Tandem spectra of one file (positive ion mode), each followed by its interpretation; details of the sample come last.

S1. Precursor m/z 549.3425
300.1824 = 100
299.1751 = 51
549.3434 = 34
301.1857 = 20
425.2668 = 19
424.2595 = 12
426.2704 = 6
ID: Ion C32H45N4O4+, likely [M+H]+ of C32H44N4O4; structure open. Class: Tetrapyrroles and derivatives. This scan alone may not settle the call. Confidence 0.88. Eluted at 4.5 min.
Peaks:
  299.1751 C18H23N2O2+
  300.1824 C18H24N2O2+•
  424.2595 C30H34NO+
  425.2668 C27H37O4+
  549.3434 C32H45N4O4+ precursor

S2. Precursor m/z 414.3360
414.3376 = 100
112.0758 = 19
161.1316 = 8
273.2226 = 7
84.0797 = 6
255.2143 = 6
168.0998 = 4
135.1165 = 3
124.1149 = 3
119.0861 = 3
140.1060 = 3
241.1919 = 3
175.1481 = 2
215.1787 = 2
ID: By mass alone: 161.1316 C12H17+, 135.1165 C10H15+, 112.0758 C6H10NO+, 84.0797 C5H10N+. Often a marker: 84.0797 (lysine or pipecolate immonium); isomers are possible. No formula scored well. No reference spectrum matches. Eluted at 4.5 min.

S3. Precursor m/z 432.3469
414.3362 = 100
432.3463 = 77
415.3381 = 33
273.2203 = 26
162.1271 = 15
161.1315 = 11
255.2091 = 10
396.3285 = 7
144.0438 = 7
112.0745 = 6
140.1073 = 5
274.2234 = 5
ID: [M+H]+ of C27H45NO3; a weak lead is CC1CNC2C(C)C3C(CC4C5CCC6CC(O)CCC6(C)C5CCC43C)OC2(O)C1 or something close to it. Confidence 0.51. Eluted at 4.6 min.
Peaks:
  112.0745 C6H10NO+
  144.0438 C9H6NO+
  161.1315 C12H17+
  162.1271 C11H16N+
  255.2091 C19H27+
  273.2203 C19H29O+
  414.3362 C27H44NO2+ (H2O lost)
  432.3463 C27H46NO3+ precursor
Chance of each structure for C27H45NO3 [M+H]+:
  CC1CNC2C(C)C3C(CC4C5CCC6CC(O)CCC6(C)C5CCC43C)OC2(O)C1 35%
  CC1CNC2(CC1O)OC1CC3C4CCC5CC(O)CCC5(C)C4CCC3(C)C1C2C 6%
  Peimine, CC1CCC2N(C1)CC1C3CC4C(CC(O)C5CC(O)CCC54C)C3CCC1C2(C)O 3%
  not listed 56%

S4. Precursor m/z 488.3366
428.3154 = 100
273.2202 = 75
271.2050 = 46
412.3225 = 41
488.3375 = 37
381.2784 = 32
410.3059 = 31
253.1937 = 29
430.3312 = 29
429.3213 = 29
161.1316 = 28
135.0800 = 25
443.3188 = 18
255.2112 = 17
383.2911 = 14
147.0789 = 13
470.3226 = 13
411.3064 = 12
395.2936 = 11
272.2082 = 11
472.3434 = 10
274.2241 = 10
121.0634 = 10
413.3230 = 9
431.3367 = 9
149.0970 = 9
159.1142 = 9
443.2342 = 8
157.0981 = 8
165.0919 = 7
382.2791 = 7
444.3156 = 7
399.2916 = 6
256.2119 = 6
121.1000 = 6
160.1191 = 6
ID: [M+H]+ of C29H45NO5; a weak lead is CC(=O)OC1CCC2(C)C(CCC3C2CCC2(C)C3CC3OC4(OCC(C)CC4=NO)C(C)C32)C1 or something close to it. Class: Steroids and steroid derivatives. Confidence 0.51. Eluted at 4.6 min.
Peaks:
  121.0634 C8H9O+
  121.1000 C9H13+
  135.0800 C9H11O+
  147.0789 C10H11O+
  161.1316 C12H17+
  253.1937 C19H25+
  271.2050 C19H27O+
  273.2202 C19H29O+
  381.2784 C26H37O2+
  383.2911 C26H39O2+
  395.2936 C27H39O2+ (C2H7NO3 lost)
  428.3154 C27H42NO3+ (C2H4O2 lost)
  430.3312 C27H44NO3+ (C2H2O2 lost)
  470.3226 C29H44NO4+ (H2O lost)
  488.3375 C29H46NO5+ precursor
Chance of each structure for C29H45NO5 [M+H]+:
  CC(=O)OC1CCC2(C)C(CCC3C2CCC2(C)C3CC3OC4(OCC(C)CC4=NO)C(C)C32)C1 17%
  CC(=O)OC1CCC2(C)C(CCC3C2CCC2(C)C3CC3OC4(CC(C)CO4)C(=NO)C(C)C32)C1 4%
  not listed 79%

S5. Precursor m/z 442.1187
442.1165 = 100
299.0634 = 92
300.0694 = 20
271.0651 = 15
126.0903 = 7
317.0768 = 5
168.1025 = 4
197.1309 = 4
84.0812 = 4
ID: [M+Na]+ of C20H19F2N3O5, probably Dolutegravir, CC1CCOC2Cn3cc(C(=O)NCc4ccc(F)cc4F)c(=O)c(O)c3C(=O)N12. Class: Pyridines and derivatives. Confidence 0.86. Eluted at 4.6 min.
Peaks:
  84.0812 C5H10N+
  126.0903 C7H12NO+
  442.1165 C20H19F2N3NaO5+ precursor
Chance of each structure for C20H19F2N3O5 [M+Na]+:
  Dolutegravir, CC1CCOC2Cn3cc(C(=O)NCc4ccc(F)cc4F)c(=O)c(O)c3C(=O)N12 86%
  not listed 14%

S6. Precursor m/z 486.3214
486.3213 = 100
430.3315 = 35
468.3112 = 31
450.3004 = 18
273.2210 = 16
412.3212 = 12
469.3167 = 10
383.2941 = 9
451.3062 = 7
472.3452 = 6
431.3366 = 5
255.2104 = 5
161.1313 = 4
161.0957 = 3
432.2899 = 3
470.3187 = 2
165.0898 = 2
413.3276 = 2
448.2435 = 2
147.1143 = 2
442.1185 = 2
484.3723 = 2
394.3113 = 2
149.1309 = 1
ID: Ion formula probably C26H48NO5S+. Confidence 0.54. Eluted at 4.6 min.
Peaks:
  149.1309 C11H17+
  161.0957 C11H13O+
  161.1313 C12H17+
  165.0898 C10H13O2+
  255.2104 C19H27+
  394.3113 C24H44NOS+ (C2H4O4 lost)
  412.3212 C24H46NO2S+ (C2H2O3 lost)
  430.3315 C24H48NO3S+ (C2O2 lost)
  432.2899 C26H42NO2S+ (3 H2O lost)
  450.3004 C26H44NO3S+ (2 H2O lost)
  468.3112 C26H46NO4S+ (H2O lost)
  486.3213 C26H48NO5S+ precursor
Chance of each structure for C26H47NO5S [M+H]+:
  CC(CCCNCCS(=O)(=O)O)C1CCC2C3CC(O)C4CC(O)CCC4(C)C3CCC12C 18%
  CC(CCCNCCS(=O)(=O)O)C1CCC2C3C(O)CC4CC(O)CCC4(C)C3CCC12C 13%
  CCC1C(O)C2C3CCC(C(C)CCCNS(=O)(=O)O)C3(C)CCC2C2(C)CCC(O)CC12 7%
  CC(CCCNCCS(=O)(=O)O)C1CCC2C3CCC4CC(O)CCC4(C)C3CC(O)C12C (in silico) 3%
  not listed 59%

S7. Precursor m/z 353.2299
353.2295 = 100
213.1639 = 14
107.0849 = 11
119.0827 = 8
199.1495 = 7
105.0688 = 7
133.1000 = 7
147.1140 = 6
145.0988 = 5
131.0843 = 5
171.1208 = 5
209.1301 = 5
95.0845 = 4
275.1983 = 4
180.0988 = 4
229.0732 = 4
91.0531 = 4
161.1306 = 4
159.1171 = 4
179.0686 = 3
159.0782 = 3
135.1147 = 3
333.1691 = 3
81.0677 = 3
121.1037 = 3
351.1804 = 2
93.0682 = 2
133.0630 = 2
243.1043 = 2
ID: Ion formula probably C18H34NaO5+. This scan alone may not settle the call. Confidence 0.74. Eluted at 4.6 min.
Peaks:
  91.0531 C7H7+
  95.0845 C7H11+
  105.0688 C8H9+
  107.0849 C8H11+
  131.0843 C10H11+
  133.0630 C9H9O+
  133.1000 C10H13+
  161.1306 C12H17+
  275.1983 C18H27O2+ (H7NaO3 lost)
  353.2295 C18H34NaO5+ precursor

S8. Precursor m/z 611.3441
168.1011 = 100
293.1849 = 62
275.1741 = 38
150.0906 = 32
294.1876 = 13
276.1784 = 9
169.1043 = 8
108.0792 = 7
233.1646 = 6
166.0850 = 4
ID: Ion formula probably C33H47N4O7+. Class: Tetrapyrroles and derivatives. Confidence 0.85. Eluted at 4.8 min.
Peaks:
  108.0792 C7H10N+
  150.0906 C9H12NO+
  166.0850 C9H12NO2+
  168.1011 C9H14NO2+
  233.1646 C14H21N2O+
  275.1741 C16H23N2O2+
  293.1849 C16H25N2O3+

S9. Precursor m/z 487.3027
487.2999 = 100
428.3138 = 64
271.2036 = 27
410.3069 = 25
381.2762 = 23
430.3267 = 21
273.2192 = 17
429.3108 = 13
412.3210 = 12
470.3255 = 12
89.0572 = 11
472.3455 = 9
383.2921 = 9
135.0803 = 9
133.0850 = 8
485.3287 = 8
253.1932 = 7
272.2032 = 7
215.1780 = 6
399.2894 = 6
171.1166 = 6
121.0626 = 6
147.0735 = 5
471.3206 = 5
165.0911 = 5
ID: By mass alone: 171.1166 C13H15+, 135.0803 C9H11O+. No formula scored well. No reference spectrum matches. Eluted at 5.0 min.

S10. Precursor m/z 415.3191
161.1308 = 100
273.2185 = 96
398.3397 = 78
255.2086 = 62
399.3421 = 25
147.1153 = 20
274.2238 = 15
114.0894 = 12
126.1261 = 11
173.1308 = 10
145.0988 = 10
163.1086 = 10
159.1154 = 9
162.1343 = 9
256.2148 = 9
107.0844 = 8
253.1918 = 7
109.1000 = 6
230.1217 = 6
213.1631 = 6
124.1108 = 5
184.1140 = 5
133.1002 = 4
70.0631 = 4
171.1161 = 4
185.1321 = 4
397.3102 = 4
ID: Ion C27H43O3+, likely [M+H]+ of C27H42O3; structure open. Confidence 0.87. Eluted at 5.0 min.
Peaks:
  107.0844 C8H11+
  109.1000 C8H13+
  133.1002 C10H13+
  147.1153 C11H15+
  159.1154 C12H15+
  161.1308 C12H17+
  171.1161 C13H15+
  173.1308 C13H17+
  185.1321 C14H17+
  213.1631 C16H21+
  253.1918 C19H25+
  255.2086 C19H27+
  273.2185 C19H29O+
Chance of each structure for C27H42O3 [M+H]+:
  CC1COC23OC4CC5C6CCC7CC(O)CCC7(C)C6CCC5(C)C4C2(C)C3C1 7%
  CC1C=CC2(OC1)OC1CC3C4CCC5CC(O)CCC5(C)C4CCC3(C)C1C2C (in silico) 5%
  not listed 88%

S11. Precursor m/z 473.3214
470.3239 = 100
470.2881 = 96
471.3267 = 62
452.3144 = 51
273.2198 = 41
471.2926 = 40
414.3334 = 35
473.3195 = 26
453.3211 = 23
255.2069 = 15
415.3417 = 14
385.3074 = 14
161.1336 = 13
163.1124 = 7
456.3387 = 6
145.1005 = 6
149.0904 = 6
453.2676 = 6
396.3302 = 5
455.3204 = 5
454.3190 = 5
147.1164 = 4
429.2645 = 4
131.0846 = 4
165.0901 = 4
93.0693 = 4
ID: Ion formula probably C27H46NaO5+. Another ion of the same compound would help confirm this. Much of the strong signal is not assigned to this ion. Eluted at 5.0 min.

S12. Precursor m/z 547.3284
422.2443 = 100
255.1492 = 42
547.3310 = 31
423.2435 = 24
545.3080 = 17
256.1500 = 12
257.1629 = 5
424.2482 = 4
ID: Ion C32H43N4O4+, likely [M+H]+ of C32H42N4O4; structure open. Class: Tetrapyrroles and derivatives. Confidence 0.78. Eluted at 5.1 min.
Peaks:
  257.1629 C16H21N2O+
  422.2443 C30H32NO+

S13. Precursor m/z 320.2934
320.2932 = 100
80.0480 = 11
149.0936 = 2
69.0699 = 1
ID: Ion C21H38NO+, likely [M+H]+ of C21H37NO; structure open. Class: Pyridines and derivatives. Confidence 0.81. Eluted at 5.2 min.
Peaks:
  69.0699 C5H9+
  80.0480 C5H6N+
  320.2932 C21H38NO+ precursor

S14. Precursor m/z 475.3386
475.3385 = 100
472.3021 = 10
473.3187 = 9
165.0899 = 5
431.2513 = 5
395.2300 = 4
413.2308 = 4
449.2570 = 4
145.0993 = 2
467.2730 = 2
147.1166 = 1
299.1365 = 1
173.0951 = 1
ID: Ion formula probably C27H48NaO5+. Another ion of the same compound would help confirm this. Eluted at 5.3 min.

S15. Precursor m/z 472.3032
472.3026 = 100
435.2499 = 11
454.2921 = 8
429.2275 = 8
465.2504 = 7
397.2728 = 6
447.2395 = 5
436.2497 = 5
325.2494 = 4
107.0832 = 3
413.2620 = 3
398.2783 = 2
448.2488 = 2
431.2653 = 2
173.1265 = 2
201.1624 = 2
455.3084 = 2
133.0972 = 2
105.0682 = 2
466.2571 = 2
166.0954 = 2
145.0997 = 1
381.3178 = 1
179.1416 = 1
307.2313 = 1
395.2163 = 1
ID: Ion formula probably C26H43NNaO5+. Eluted at 5.4 min.

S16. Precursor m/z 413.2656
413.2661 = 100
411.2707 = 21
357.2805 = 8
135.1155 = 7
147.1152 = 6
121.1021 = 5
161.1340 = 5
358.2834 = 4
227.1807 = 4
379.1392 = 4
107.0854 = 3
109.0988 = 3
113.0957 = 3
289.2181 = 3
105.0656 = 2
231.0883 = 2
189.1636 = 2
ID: Ion C24H38NaO4+, likely [M+Na]+ of C24H38O4; structure open. Eluted at 5.5 min.

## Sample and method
Source: Homo sapiens
MS platform: maXis
Preparation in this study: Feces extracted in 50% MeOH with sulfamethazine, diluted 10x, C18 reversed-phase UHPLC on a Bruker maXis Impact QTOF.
Method: C18 RP-UHPLC, Bruker maXis Impact
Treatment: no buffer
Material: feces
Extract: 50% methanol
Clinical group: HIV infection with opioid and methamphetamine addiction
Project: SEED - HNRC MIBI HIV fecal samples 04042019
